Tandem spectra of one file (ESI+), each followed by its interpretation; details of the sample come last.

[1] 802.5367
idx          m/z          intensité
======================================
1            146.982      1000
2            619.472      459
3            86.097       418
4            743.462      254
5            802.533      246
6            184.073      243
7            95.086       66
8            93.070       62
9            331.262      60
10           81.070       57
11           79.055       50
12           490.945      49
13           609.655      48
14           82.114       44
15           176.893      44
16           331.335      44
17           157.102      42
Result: The ion is C44H78NNaO8P+. Likely class: Glycerophospholipids. (p = 0.97). Retention 324 s.
Annotated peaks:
- m/z 802.533 C44H78NNaO8P+ precursor
- m/z 743.462 C41H69NaO8P+ (C3H9N lost)
- m/z 157.102 C12H13+
- m/z 146.982 C2H5NaO4P+
- m/z 95.086 C7H11+
- m/z 93.070 C7H9+
- m/z 86.097 C5H12N+
- m/z 81.070 C6H9+
- m/z 79.055 C6H7+

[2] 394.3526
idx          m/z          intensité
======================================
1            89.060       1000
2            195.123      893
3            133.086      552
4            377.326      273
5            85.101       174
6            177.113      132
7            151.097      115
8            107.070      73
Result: Likely formula C21H44O5 ([M+NH4]+, ion C21H48NO5+). Likely class: Organooxygen compounds. A better scan would help confirm this. (p = 0.87). Retention 333 s.
Annotated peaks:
- m/z 377.326 C21H45O5+ (NH3 lost)
- m/z 195.123 C8H19O5+
- m/z 151.097 C6H15O4+
- m/z 107.070 C4H11O3+
- m/z 85.101 C6H13+
Chance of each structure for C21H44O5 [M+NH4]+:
- 2-[2-[2-(2-tridecoxyethoxy)ethoxy]ethoxy]ethanol, CCCCCCCCCCCCCOCCOCCOCCOCCO 10%
- 2-[2-[2-(2-tridecan-7-yloxyethoxy)ethoxy]ethoxy]ethanol, CCCCCCC(CCCCCC)OCCOCCOCCOCCO 5%
- CCCCCCCCCCCC(C)OCCOCCOCCOCCO (in silico) 4%
- something else 81%

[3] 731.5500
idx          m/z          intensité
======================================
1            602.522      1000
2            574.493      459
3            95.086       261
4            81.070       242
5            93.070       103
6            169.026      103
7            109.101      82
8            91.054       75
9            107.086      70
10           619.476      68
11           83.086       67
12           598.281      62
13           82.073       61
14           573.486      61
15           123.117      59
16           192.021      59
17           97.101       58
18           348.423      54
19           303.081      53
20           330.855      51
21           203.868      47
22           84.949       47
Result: Small ions: 123.117 C9H15+, 109.101 C8H13+, 107.086 C8H11+, 97.101 C7H13+, 95.086 C7H11+, 93.070 C7H9+, 91.054 C7H7+, 83.086 C6H11+, 81.070 C6H9+. No confident formula. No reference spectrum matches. Retention 390 s.

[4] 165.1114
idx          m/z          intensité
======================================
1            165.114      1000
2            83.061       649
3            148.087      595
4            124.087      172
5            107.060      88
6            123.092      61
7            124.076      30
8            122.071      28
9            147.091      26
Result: The ion at 83.061 would be the monomer if this is a proton-bound dimer. Small ions: 83.061 C4H7N2+. No confident formula. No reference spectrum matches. Retention 461 s.

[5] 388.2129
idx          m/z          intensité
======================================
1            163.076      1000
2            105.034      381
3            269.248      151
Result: Best ion formula, uncertain: C22H30NO5+. (p = 0.84). Retention 315 s.
Annotated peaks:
- m/z 163.076 C10H11O2+
- m/z 105.034 C7H5O+

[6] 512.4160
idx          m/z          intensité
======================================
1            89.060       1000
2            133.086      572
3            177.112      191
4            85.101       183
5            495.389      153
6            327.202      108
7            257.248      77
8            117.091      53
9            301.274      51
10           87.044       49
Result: Likely Dodecylheptaglycol, CCCCCCCCCCCCOCCOCCOCCOCCOCCOCCOCCO or a close isomer (C26H54O8, [M+NH4]+). (p = 0.70). Retention 327 s.
Annotated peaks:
- m/z 495.389 C26H55O8+ (NH3 lost)
- m/z 327.202 C14H31O8+
- m/z 257.248 C16H33O2+
- m/z 177.112 C8H17O4+
- m/z 133.086 C6H13O3+
- m/z 117.091 C6H13O2+
- m/z 89.060 C4H9O2+
- m/z 87.044 C4H7O2+
- m/z 85.101 C6H13+
Chance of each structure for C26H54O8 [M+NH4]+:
- Dodecylheptaglycol, CCCCCCCCCCCCOCCOCCOCCOCCOCCOCCOCCO 70%
- something else 30%

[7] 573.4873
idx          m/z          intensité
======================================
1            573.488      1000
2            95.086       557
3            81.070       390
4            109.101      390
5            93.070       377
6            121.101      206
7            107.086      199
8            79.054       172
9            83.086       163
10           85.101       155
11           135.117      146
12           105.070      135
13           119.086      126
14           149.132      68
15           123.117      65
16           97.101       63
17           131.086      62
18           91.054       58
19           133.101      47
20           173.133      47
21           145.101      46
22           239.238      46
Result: Formula candidates: C37H65O4+, score 0.70. Assuming C37H65O4+: assigned ions: 239.238 C16H31O+, 173.133 C13H17+, 149.132 C11H17+, 145.101 C11H13+, 135.117 C10H15+, 133.101 C10H13+, 131.086 C10H11+, 123.117 C9H15+, 121.101 C9H13+, 119.086 C9H11+, 109.101 C8H13+, 107.086 C8H11+, 105.070 C8H9+, 97.101 C7H13+, 95.086 C7H11+, 93.070 C7H9+, 91.054 C7H7+, 85.101 C6H13+, 83.086 C6H11+, 81.070 C6H9+, 79.054 C6H7+. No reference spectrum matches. Retention 304 s.

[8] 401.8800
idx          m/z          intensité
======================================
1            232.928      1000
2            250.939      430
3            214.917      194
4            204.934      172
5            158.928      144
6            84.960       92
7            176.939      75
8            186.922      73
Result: Reads as inorganic or metal-containing ion. (p = 0.80). Retention 468 s.

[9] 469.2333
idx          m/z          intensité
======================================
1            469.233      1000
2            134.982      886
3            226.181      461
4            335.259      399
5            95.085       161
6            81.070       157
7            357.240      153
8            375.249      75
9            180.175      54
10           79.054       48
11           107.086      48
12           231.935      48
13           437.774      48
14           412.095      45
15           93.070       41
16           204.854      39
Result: Likely formula C22H39O7P ([M+Na]+, ion C22H39NaO7P+). A better scan would help confirm this. (p = 0.91). Retention 302 s.
Annotated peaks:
- m/z 469.233 C22H39NaO7P+ precursor
- m/z 375.249 C21H36NaO4+ (CH3O3P lost)
- m/z 335.259 C21H35O3+
- m/z 134.982 CH5NaO4P+
- m/z 107.086 C8H11+
- m/z 95.085 C7H11+
- m/z 93.070 C7H9+
- m/z 81.070 C6H9+
- m/z 79.054 C6H7+

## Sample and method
Sample origin: Cucumis melo
Acquired on: q-exactive
Material: stem
Time: 45 days plant
Treatment: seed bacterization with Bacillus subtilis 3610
Data set: Bacterized plants 2 - control and 3610
Keywords: Bacillus, melon
